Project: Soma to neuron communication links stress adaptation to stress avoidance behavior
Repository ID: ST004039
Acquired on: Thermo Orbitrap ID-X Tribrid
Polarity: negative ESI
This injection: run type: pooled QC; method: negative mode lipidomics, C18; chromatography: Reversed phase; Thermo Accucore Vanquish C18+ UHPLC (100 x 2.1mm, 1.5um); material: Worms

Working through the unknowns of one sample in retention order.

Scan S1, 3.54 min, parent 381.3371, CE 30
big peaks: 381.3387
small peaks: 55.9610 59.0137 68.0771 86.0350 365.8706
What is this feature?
Best ion formula, uncertain: C24H45O3-. This scan alone may not settle the call.

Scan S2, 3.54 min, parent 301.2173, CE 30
big peaks: 59.0139 [C2H3O2-] 259.2346
mid-size peaks: 87.0087 258.2295
Annotation?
Likely formula C20H30O2 ([M-H]-, ion C20H29O2-). This scan alone may not settle the call. (p = 0.78)

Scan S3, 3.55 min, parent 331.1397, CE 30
big peaks: 59.0138 [C2H3O2-]
mid-size peaks: 87.0087 [C3H3O3-] 105.9562 203.0573 253.1060 271.1207
Annotation?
The ion is C15H23O8-. This scan alone may not settle the call. (p = 0.94)
